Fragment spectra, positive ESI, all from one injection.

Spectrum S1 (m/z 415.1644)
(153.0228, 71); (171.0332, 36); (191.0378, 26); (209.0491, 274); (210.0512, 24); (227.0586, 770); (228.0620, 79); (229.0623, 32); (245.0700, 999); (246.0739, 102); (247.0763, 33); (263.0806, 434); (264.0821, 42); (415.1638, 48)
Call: Ranked ion formulas (unconfirmed): C17H27N4O6S+, score 0.09. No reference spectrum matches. Observed at 272 s.

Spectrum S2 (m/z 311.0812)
(92.0521, 120) "C3H10NS+"; (108.0451, 459) "C6H6NO+"; (126.0669, 73) "C5H8N3O+"; (141.0526, 173); (154.0611, 70) "C6H8N3O2+ from *Nc1cc(OC)nc(OC)n1"; (155.0704, 115) "C8H11O3+"; (156.0116, 482) "C6H6NO2S+ from *S(=O)(=O)c1ccc(N)cc1"; (156.0766, 999) "C6H10N3O2+ from *Nc1cc(OC)nc(OC)n1"; (157.0776, 66); (173.0608, 70); (218.0223, 140) "C6H8N3O4S+ from *S(=O)(=O)Nc1cc(OC)nc(OC)n1"; (230.0819, 63); (245.1029, 109) "C12H13N4O2+"; (311.0804, 213) "precursor"
Call: [M+H]+ of C12H14N4O4S, probably Sulfadimethoxine, COc1cc(NS(=O)(=O)c2ccc(N)cc2)nc(OC)n1. Class: Benzene and substituted derivatives. Observed at 295 s.
Chance of each structure for C12H14N4O4S [M+H]+: Sulfadimethoxine, COc1cc(NS(=O)(=O)c2ccc(N)cc2)nc(OC)n1: 78% | sulphamoprine, COc1cc(OC)nc(NS(=O)(=O)c2ccc(N)cc2)n1: 9% | Sulfadoxine, COc1ncnc(NS(=O)(=O)c2ccc(N)cc2)c1OC: 5% | something else: 8%

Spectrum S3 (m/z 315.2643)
(95.0887, 27); (155.1433, 109) "C10H19O+"; (212.2012, 999) "C13H26NO+"; (213.2031, 117)
Call: Tentatively 2-[3-(decanoylamino)propyl-dimethylazaniumyl]acetate, CCCCCCCCCC(=O)NCCC[N+](C)(C)CC(=O)[O-] (C17H34N2O3, [M+H]+). Observed at 333 s.
Chance of each structure for C17H34N2O3 [M+H]+: 2-[3-(decanoylamino)propyl-dimethylazaniumyl]acetate, CCCCCCCCCC(=O)NCCC[N+](C)(C)CC(=O)[O-]: 54% | something else: 46%

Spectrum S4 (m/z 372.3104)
(253.2164, 999) "C16H29O2+"; (254.2179, 152); (254.2471, 128) "C16H32NO+"; (255.2512, 60); (268.2641, 155) "C17H34NO+"; (269.2662, 49); (372.3127, 81) "precursor"
Call: Best ion formula, uncertain: C21H42NO4+. Observed at 423 s.
Chance of each structure for C21H42NO4 [M]+: CCCCCCCCCCCC(CC(=O)OCC[N+](C)(C)C)OC(C)=O (in silico): 11% | something else: 89%

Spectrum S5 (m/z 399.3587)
(281.2473, 144) "C18H33O2+"; (282.2516, 37); (296.2953, 999) "C19H38NO+"; (297.2981, 192); (298.3008, 21)
Call: [M+H]+ of C23H46N2O3; probably pendecamaine, CCCCCCCCCCCCCCCC(=O)NCCC[N+](C)(C)CC(=O)[O-] or a near isomer. Class: Carboxylic acids and derivatives. Observed at 472 s.
Chance of each structure for C23H46N2O3 [M+H]+: pendecamaine, CCCCCCCCCCCCCCCC(=O)NCCC[N+](C)(C)CC(=O)[O-]: 80% | something else: 20%

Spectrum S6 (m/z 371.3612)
(281.2468, 278); (282.2795, 999) "C18H36NO+"; (283.2822, 135); (308.2942, 59) "C20H38NO+"
Call: Best ion formula, uncertain: C22H47N2O2+. Class: Fatty Acyls. Observed at 474 s.
Chance of each structure for C22H47N2O2 [M]+: CCCCCCCCCCCCCCC(=O)NCCC[N+](C)(C)CCO: 7% | CCCCCCCCCCCCCCCC(=O)NCC[N+](C)(C)CCO (in silico): 5% | something else: 88%

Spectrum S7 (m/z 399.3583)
(99.0477, 28); (109.1000, 21); (121.1022, 24); (142.9395, 86); (239.2354, 21); (281.2475, 252) "C18H33O2+"; (282.2562, 67); (296.2946, 999) "C19H38NO+"; (297.2984, 216); (298.3040, 24); (319.2265, 21)
Call: [M+H]+ of C23H46N2O3; probably pendecamaine, CCCCCCCCCCCCCCCC(=O)NCCC[N+](C)(C)CC(=O)[O-] or a near isomer. Class: Carboxylic acids and derivatives. Observed at 477 s.
Chance of each structure for C23H46N2O3 [M+H]+: pendecamaine, CCCCCCCCCCCCCCCC(=O)NCCC[N+](C)(C)CC(=O)[O-]: 80% | something else: 20%

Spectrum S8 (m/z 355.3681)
(109.1026, 56) "C8H13+"; (269.2469, 322); (296.2953, 999) "C19H38NO+"; (297.2964, 131)
Call: [M]+ of C22H47N2O; a weak lead is 3-(hexadecanoylamino)propyl-trimethylazanium, CCCCCCCCCCCCCCCC(=O)NCCC[N+](C)(C)C or something close to it. Class: Fatty Acyls. Observed at 477 s.
Chance of each structure for C22H47N2O [M]+: 3-(hexadecanoylamino)propyl-trimethylazanium, CCCCCCCCCCCCCCCC(=O)NCCC[N+](C)(C)C: 51% | something else: 49%

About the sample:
Study organism: Homo sapiens
MS platform: maXis
Sample metadata: material: child mattress dust; health: asthma
Study: Mattress Dust
Keywords: asthma
